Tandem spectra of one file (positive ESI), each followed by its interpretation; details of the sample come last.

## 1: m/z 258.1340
70.065, int 36 C4H8N+ | 72.081, int 23 C4H10N+ | 84.081, int 77 C5H10N+ | 84.960, int 100 | 86.097, int 43 C5H12N+ |
98.097, int 85 C6H12N+ | 130.087, int 44 C6H12NO2+ | 143.118, int 54 | 152.071, int 41 C8H10NO2+ | 156.138, int 27 C9H18NO+ |
161.129, int 74 | 182.064, int 24 | 217.039, int 72 | 224.074, int 44 | 235.049, int 35 |
240.123, int 49 C12H18NO4+ | 242.085, int 42 | 258.134, int 62 C12H20NO5+ precursor
Identity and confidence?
The ion is C12H20NO5+. This scan alone may not settle the call. Eluted at 124 s.

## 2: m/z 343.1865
70.065, int 6 C4H8N+ | 72.081, int 16 C4H10N+ | 84.081, int 5 C5H10N+ | 86.097, int 17 C5H12N+ | 89.060, int 7 C4H9O2+ |
101.060, int 10 C5H9O2+ | 116.071, int 13 C5H10NO2+ | 127.087, int 4 C6H11N2O+ | 130.087, int 5 C6H12NO2+ | 133.086, int 4 C6H13O3+ |
141.102, int 7 C7H13N2O+ | 155.118, int 4 C8H15N2O+ | 157.061, int 5 C6H9N2O3+ | 169.098, int 4 C8H13N2O2+ | 186.124, int 22 |
200.140, int 14 | 214.119, int 5 | 343.187, int 100 C16H27N2O6+ precursor
Annotation?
Tentative composition C16H27N2O6+. This ion alone may not settle the call. Eluted at 126 s.

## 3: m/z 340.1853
70.065, int 21 C4H8N+ | 72.081, int 15 C4H10N+ | 84.081, int 31 C5H10N+ | 86.097, int 27 C5H12N+ | 101.060, int 14 C5H9O2+ |
110.071, int 11 C5H8N3+ | 116.071, int 17 C5H10NO2+ | 120.081, int 11 C8H10N+ | 136.076, int 15 C8H10NO+ | 164.071, int 100 C9H10NO2+ |
180.066, int 33 C9H10NO3+ | 182.082, int 80 C9H12NO3+ | 198.076, int 21 C9H12NO4+ | 227.101, int 12 C8H16N2NaO4+ | 239.139, int 19 C12H19N2O3+ |
241.116, int 21 C9H18N2NaO4+ | 277.155, int 23 | 340.186, int 47 C14H27N3NaO5+ precursor
Which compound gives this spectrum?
Likely formula C14H27N3O5 ([M+Na]+, ion C14H27N3NaO5+). This scan alone may not settle the call. Eluted at 129 s.

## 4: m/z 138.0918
55.055, int 13 C4H7+ | 56.965, int 26 | 67.055, int 10 C5H7+ | 72.937, int 11 | 80.050, int 9 C5H6N+ |
82.065, int 21 C5H8N+ | 83.086, int 13 C6H11+ | 93.070, int 14 C7H9+ | 96.044, int 10 C5H6NO+ | 97.052, int 11 |
97.065, int 9 C6H9O+ | 110.060, int 36 C6H8NO+ | 110.097, int 79 C7H12N+ | 111.969, int 30 | 113.964, int 23 |
121.065, int 24 C8H9O+ | 128.951, int 19 | 138.092, int 100 C8H12NO+ precursor
Identity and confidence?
Tentative composition C8H12NO+. Eluted at 134 s.

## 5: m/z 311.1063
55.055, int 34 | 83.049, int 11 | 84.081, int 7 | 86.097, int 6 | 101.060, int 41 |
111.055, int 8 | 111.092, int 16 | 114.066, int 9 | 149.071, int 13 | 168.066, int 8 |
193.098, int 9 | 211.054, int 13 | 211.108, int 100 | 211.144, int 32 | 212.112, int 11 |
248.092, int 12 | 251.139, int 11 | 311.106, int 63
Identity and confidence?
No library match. Ranked ion formulas (unconfirmed): C14H19N2O4S+ (score 0.61, explains 92%). Top candidate: [M+H]+ of C14H18N2O4S. Assuming C14H19N2O4S+: fragment formulas: 251.139 C13H19N2O3+, 248.092 C13H14NO4+, 211.144 C11H19N2O2+, 211.108 C10H15N2O3+, 211.054 C9H11N2O2S+, 193.098 C10H13N2O2+, 168.066 C8H10NO3+, 149.071 C8H9N2O+, 111.092 C6H11N2+, 111.055 C5H7N2O+, 101.060 C5H9O2+, 86.097 C5H12N+, 84.081 C5H10N+, 83.049 C5H7O+, 55.055 C4H7+. Eluted at 137 s.

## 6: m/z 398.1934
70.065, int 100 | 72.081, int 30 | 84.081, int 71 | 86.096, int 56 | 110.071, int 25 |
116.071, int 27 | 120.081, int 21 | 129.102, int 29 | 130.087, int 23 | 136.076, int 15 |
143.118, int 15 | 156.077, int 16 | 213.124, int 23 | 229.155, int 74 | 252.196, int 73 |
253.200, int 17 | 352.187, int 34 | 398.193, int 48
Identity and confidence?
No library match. Ranked ion formulas (unconfirmed): C18H28N3O7+ (score 0.33, explains 96%). Low-mass fragments fit 156.077 C6H10N3O2+, 143.118 C7H15N2O+, 136.076 C8H10NO+, 130.087 C6H12NO2+, 129.102 C6H13N2O+, 120.081 C8H10N+, 116.071 C5H10NO2+, 110.071 C5H8N3+, 86.096 C5H12N+, 84.081 C5H10N+, 72.081 C4H10N+, 70.065 C4H8N+. Commonly read as 136.076 (tyrosine immonium), 120.081 (phenylalanine immonium), 110.071 (histidine immonium), though other structures fit. Eluted at 139 s.

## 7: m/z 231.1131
74.024, int 6 C2H4NO2+ | 102.055, int 3 | 130.065, int 17 C9H8N+ indolylmethyl (quinolinium) | 144.081, int 7 C10H10N+ | 146.060, int 11 C9H8NO+ |
154.065, int 6 C11H8N+ | 157.089, int 3 | 158.097, int 100 C11H12N+ | 159.100, int 13 | 168.081, int 16 C12H10N+ |
168.138, int 39 | 186.149, int 39 | 188.071, int 32 C11H10NO2+ | 189.074, int 4 | 214.087, int 29 C13H12NO2+ |
214.144, int 3 | 215.090, int 5 | 231.113, int 17 C13H15N2O2+ precursor
What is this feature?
[M+H]+ of C13H14N2O2, probably Tetrahydroharman-3-carboxylic acid, CC1NC(C(=O)O)Cc2c1[nH]c1ccccc21. Eluted at 140 s.
Chance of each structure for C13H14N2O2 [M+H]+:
  Tetrahydroharman-3-carboxylic acid, CC1NC(C(=O)O)Cc2c1[nH]c1ccccc21 (0.73)
  something else (0.27)

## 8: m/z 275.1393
55.055, int 2 | 70.065, int 100 C4H8N+ | 71.069, int 4 | 72.081, int 3 | 84.081, int 3 |
86.097, int 6 C5H12N+ | 101.060, int 3 | 116.071, int 6 C5H10NO2+ | 120.081, int 3 | 131.049, int 10 C9H7O+ |
132.081, int 4 | 160.076, int 2 | 173.071, int 5 C10H9N2O+ | 174.066, int 3 | 176.071, int 2 |
202.050, int 4 | 216.123, int 3 | 275.139, int 26 C15H19N2O3+ precursor
Identity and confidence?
Likely formula C15H18N2O3 ([M+H]+, ion C15H19N2O3+). Likely class: Carboxylic acids and derivatives. Eluted at 141 s.
Chance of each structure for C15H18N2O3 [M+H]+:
  O=C(O)C1Cc2ccccc2CN1C(=O)C1CCCN1 (0.15)
  O=C(O)C1CN(C(=O)C2CCCN2)Cc2ccccc21 (0.03)
  something else (0.82)

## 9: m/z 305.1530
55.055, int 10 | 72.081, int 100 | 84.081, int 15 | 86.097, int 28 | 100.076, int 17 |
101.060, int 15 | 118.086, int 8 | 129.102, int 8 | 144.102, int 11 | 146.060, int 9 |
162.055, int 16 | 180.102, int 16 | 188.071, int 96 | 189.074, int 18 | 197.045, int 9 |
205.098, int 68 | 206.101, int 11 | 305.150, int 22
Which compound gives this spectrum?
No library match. Ranked ion formulas (unconfirmed): C13H25N2O4S+ (score 0.85, explains 78%). Top candidate: [M+H]+ of C13H24N2O4S. Assuming C13H25N2O4S+: fragments: 205.098 C11H13N2O2+, 180.102 C10H14NO2+, 162.055 C9H8NO2+, 146.060 C9H8NO+, 144.102 C7H14NO2+, 129.102 C6H13N2O+, 118.086 C5H12NO2+, 101.060 C5H9O2+, 100.076 C5H10NO+, 86.097 C5H12N+, 84.081 C5H10N+, 72.081 C4H10N+, 55.055 C4H7+. Eluted at 142 s.

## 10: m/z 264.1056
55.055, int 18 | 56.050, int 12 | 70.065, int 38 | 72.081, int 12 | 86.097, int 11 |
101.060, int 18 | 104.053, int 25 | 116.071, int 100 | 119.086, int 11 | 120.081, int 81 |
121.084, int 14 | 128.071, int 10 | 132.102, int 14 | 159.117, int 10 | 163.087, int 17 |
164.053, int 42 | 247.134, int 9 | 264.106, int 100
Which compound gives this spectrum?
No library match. Ranked ion formulas (unconfirmed): C14H18NO2S+ (score 0.83, explains 84%). Top candidate: [M+H]+ of C14H17NO2S. Assuming C14H18NO2S+: fragment formulas: 164.053 C9H10NS+, 159.117 C12H15+, 132.102 C6H14NO2+, 128.071 C6H10NO2+, 120.081 C8H10N+, 119.086 C9H11+, 116.071 C5H10NO2+, 104.053 C4H10NS+, 101.060 C5H9O2+, 86.097 C5H12N+, 72.081 C4H10N+, 70.065 C4H8N+, 56.050 C3H6N+, 55.055 C4H7+. Eluted at 144 s.

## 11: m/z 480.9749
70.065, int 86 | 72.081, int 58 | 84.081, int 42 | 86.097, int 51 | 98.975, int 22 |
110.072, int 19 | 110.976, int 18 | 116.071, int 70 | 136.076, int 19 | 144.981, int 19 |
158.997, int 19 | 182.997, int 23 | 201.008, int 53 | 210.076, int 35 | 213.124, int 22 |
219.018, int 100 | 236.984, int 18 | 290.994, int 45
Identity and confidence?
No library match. Formula: undetermined. Low-mass fragments fit 136.076 C8H10NO+, 116.071 C5H10NO2+, 110.072 C5H8N3+, 86.097 C5H12N+, 84.081 C5H10N+, 72.081 C4H10N+, 70.065 C4H8N+. Commonly read as 136.076 (tyrosine immonium), 110.072 (histidine immonium), 86.097 (leucine or isoleucine immonium), though other structures fit. Eluted at 145 s.

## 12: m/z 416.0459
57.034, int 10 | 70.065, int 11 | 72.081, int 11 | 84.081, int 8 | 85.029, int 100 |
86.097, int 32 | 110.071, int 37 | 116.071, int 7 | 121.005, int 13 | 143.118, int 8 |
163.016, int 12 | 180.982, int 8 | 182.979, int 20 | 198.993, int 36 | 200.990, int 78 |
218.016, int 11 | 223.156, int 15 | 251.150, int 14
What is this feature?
Tentative composition C12H23Cl3NO8+. What was isolated is the M+2 isotope of that ion. Eluted at 145 s.

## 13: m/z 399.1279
70.065, int 83 C4H8N+ | 72.081, int 52 C4H10N+ | 84.081, int 42 C5H10N+ | 86.097, int 100 C5H12N+ | 110.071, int 23 C5H8N3+ |
116.071, int 60 C5H10NO2+ | 120.081, int 75 C8H10N+ | 126.092, int 15 C7H12NO+ | 129.055, int 10 C6H9O3+ | 129.103, int 18 C6H13N2O+ |
130.087, int 20 C6H12NO2+ | 136.076, int 14 C8H10NO+ | 208.061, int 12 C10H10NO4+ | 229.155, int 19 | 238.119, int 14 C11H16N3O3+ |
240.087, int 13 C11H14NO5+ | 254.112, int 10 | 399.128, int 60 C17H20N4NaO6+ precursor
Annotation?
Tentatively Riboflavin, Cc1cc2nc3c(=O)[nH]c(=O)nc-3n(CC(O)C(O)C(O)CO)c2cc1C (C17H20N4O6, [M+Na]+). Likely class: Pteridines and derivatives. This ion alone may not settle the call. Eluted at 148 s.

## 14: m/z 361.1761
55.055, int 11 C4H7+ | 70.065, int 45 C4H8N+ | 72.081, int 43 C4H10N+ | 84.081, int 24 C5H10N+ | 86.097, int 49 C5H12N+ |
101.060, int 11 C5H9O2+ | 104.053, int 11 | 116.071, int 50 C5H10NO2+ | 120.081, int 58 C8H10N+ | 130.087, int 10 C6H12NO2+ |
157.133, int 13 C8H17N2O+ | 161.071, int 14 C9H9N2O+ | 219.150, int 20 C13H19N2O+ | 229.155, int 23 C11H21N2O3+ | 245.129, int 33 C14H17N2O2+ |
261.124, int 85 C14H17N2O3+ | 262.127, int 14 | 361.176, int 100 C19H25N2O5+ precursor
What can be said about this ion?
Tentative composition C19H25N2O5+. This scan alone may not settle the call. Eluted at 149 s.

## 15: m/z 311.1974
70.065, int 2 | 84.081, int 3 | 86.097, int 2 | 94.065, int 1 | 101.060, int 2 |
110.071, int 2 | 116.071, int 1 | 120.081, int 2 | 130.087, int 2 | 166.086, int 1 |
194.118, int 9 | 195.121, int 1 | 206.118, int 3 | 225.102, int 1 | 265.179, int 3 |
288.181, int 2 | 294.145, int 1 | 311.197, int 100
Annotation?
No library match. Ranked ion formulas (unconfirmed): C16H27N2O4+ (score 0.54, explains 68%). Top candidate: [M+H]+ of C16H26N2O4. Assuming C16H27N2O4+: assigned ions: 206.118 C12H16NO2+, 194.118 C11H16NO2+, 166.086 C9H12NO2+, 130.087 C6H12NO2+, 120.081 C8H10N+, 116.071 C5H10NO2+, 101.060 C5H9O2+, 94.065 C6H8N+, 86.097 C5H12N+, 84.081 C5H10N+, 70.065 C4H8N+. Eluted at 149 s.

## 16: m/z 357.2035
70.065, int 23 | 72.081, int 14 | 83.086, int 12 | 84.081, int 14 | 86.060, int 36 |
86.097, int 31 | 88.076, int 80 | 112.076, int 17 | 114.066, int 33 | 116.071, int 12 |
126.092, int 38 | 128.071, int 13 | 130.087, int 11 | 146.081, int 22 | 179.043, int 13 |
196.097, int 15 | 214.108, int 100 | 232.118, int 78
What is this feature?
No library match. Formula: undetermined. Low-mass fragments fit 146.081 C6H12NO3+, 130.087 C6H12NO2+, 128.071 C6H10NO2+, 126.092 C7H12NO+, 116.071 C5H10NO2+, 114.066 C4H8N3O+, 112.076 C6H10NO+, 88.076 C4H10NO+, 86.097 C5H12N+, 86.060 C4H8NO+, 84.081 C5H10N+, 83.086 C6H11+, 72.081 C4H10N+, 70.065 C4H8N+. Commonly read as 86.097 (leucine or isoleucine immonium), 70.065 (proline immonium), though other structures fit. Eluted at 150 s.

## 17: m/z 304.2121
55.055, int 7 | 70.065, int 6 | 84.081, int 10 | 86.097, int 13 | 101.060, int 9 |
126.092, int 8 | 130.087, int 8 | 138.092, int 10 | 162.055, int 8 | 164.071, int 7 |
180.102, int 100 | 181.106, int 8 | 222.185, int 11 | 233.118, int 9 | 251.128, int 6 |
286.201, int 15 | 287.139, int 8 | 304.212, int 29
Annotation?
Tentative composition C15H30NO5+. This scan alone may not settle the call. Eluted at 155 s.

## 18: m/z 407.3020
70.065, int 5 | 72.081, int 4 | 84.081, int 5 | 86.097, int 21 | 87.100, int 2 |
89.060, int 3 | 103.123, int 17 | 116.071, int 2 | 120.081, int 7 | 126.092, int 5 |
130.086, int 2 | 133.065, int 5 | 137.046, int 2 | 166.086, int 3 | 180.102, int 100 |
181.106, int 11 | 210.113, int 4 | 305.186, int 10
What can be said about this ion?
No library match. Ranked ion formulas (unconfirmed): C22H39N4O3+ (score 0.60, explains 91%). Top candidate: [M+H]+ of C22H38N4O3. Assuming C22H39N4O3+: peaks explained: 305.186 C17H25N2O3+, 180.102 C10H14NO2+, 133.065 C9H9O+, 126.092 C7H12NO+, 120.081 C8H10N+, 103.123 C5H15N2+, 86.097 C5H12N+, 84.081 C5H10N+, 70.065 C4H8N+. Eluted at 163 s.

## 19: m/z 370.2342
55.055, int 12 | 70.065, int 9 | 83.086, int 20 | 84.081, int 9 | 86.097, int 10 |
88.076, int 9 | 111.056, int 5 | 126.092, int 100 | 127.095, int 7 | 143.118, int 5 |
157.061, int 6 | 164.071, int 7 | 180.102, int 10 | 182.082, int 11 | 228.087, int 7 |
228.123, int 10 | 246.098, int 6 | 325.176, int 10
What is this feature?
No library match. Ranked ion formulas (unconfirmed): C18H32N3O5+ (score 0.70, explains 92%). Top candidate: [M+H]+ of C18H31N3O5. Assuming C18H32N3O5+: assigned ions: 325.176 C16H25N2O5+, 228.123 C11H18NO4+, 228.087 C10H14NO5+, 182.082 C9H12NO3+, 180.102 C10H14NO2+, 164.071 C9H10NO2+, 157.061 C6H9N2O3+, 143.118 C7H15N2O+, 126.092 C7H12NO+, 111.056 C5H7N2O+, 88.076 C4H10NO+, 86.097 C5H12N+, 84.081 C5H10N+, 83.086 C6H11+, 70.065 C4H8N+, 55.055 C4H7+. Eluted at 166 s.

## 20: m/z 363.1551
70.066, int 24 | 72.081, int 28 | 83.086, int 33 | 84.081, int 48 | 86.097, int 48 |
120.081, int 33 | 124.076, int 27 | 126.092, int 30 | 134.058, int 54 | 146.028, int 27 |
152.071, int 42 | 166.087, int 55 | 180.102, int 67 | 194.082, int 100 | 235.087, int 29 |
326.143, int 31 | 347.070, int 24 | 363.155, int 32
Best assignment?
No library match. Ranked ion formulas (unconfirmed): C18H23N2O6+ (score 0.80, explains 87%). Top candidate: [M+H]+ of C18H22N2O6. Assuming C18H23N2O6+: assigned ions: 235.087 C15H11N2O+, 194.082 C10H12NO3+, 180.102 C10H14NO2+, 166.087 C9H12NO2+, 152.071 C8H10NO2+, 126.092 C7H12NO+, 124.076 C7H10NO+, 120.081 C8H10N+, 86.097 C5H12N+, 84.081 C5H10N+, 83.086 C6H11+, 72.081 C4H10N+, 70.066 C4H8N+. Eluted at 166 s.

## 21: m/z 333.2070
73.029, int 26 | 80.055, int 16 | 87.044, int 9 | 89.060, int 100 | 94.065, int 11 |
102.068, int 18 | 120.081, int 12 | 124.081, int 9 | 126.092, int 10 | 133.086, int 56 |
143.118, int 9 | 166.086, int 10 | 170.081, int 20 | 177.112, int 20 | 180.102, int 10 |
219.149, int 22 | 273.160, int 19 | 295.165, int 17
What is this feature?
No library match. Formula: undetermined. Low-mass fragments fit 143.118 C7H15N2O+, 133.086 C6H13O3+, 126.092 C7H12NO+, 120.081 C8H10N+, 94.065 C6H8N+, 89.060 C4H9O2+, 87.044 C4H7O2+, 73.029 C3H5O2+. Commonly read as 133.086 (polyethylene glycol unit), 89.060 (polyethylene glycol unit), though other structures fit. Eluted at 172 s.

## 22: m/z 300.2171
81.070, int 11 C6H9+ | 86.097, int 12 C5H12N+ | 89.060, int 22 | 115.021, int 17 | 119.086, int 16 C9H11+ |
125.096, int 9 C8H13O+ | 133.086, int 9 | 161.096, int 9 C11H13O+ | 180.102, int 25 | 189.067, int 16 |
222.185, int 15 C14H24NO+ | 237.069, int 10 | 237.149, int 18 C14H21O3+ | 240.196, int 100 C14H26NO2+ | 241.200, int 13 |
265.105, int 15 | 283.175, int 9 | 300.217, int 76 C16H30NO4+ precursor
Which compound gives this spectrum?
Tentative composition C16H30NO4+. Eluted at 172 s.

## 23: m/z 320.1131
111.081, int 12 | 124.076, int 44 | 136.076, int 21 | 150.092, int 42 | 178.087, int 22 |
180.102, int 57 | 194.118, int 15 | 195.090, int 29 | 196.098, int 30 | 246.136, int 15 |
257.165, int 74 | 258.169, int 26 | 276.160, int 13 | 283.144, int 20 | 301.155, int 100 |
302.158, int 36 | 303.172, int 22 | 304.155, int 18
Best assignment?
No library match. Formula: undetermined. Low-mass fragments fit 150.092 C9H12NO+, 136.076 C8H10NO+, 124.076 C7H10NO+, 111.081 C7H11O+. Commonly read as 136.076 (tyrosine immonium), though other structures fit. Eluted at 172 s.

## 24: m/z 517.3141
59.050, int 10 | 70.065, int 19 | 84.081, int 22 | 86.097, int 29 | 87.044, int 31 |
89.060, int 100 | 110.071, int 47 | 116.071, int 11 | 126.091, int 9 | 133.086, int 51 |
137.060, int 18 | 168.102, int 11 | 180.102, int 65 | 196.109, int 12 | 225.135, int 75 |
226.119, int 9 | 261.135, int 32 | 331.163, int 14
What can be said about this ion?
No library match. Formula: undetermined. Low-mass fragments fit 137.060 C8H9O2+, 133.086 C6H13O3+, 126.091 C7H12NO+, 116.071 C5H10NO2+, 110.071 C5H8N3+, 89.060 C4H9O2+, 87.044 C4H7O2+, 86.097 C5H12N+, 84.081 C5H10N+, 70.065 C4H8N+, 59.050 C3H7O+. Commonly read as 133.086 (polyethylene glycol unit), 110.071 (histidine immonium), 89.060 (polyethylene glycol unit), though other structures fit. Eluted at 182 s.

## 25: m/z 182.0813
72.937, int 6 | 90.948, int 3 | 97.969, int 3 | 98.984, int 7 | 113.964, int 47 |
114.055, int 6 C5H8NO2+ | 123.081, int 3 | 127.016, int 3 | 131.975, int 8 | 136.076, int 74 C8H10NO+ |
137.079, int 6 | 138.092, int 3 | 141.959, int 13 | 142.123, int 3 | 159.969, int 6 |
164.071, int 100 C9H10NO2+ | 165.074, int 10 | 166.086, int 5
Identity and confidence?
Tentative composition C9H12NO3+. Eluted at 184 s.
Chance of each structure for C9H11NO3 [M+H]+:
  Tyrosine, NC(Cc1ccc(O)cc1)C(=O)O (0.12)
  something else (0.88)

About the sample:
Source: Homo sapiens
MS platform: Q Exactive
Study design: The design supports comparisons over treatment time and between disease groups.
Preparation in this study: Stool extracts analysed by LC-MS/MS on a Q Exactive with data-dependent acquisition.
Sample metadata: material: feces; time: week 14; clinical group: ulcerative colitis
Title: Untargeted Metabolomics Samples UCSD
MassIVE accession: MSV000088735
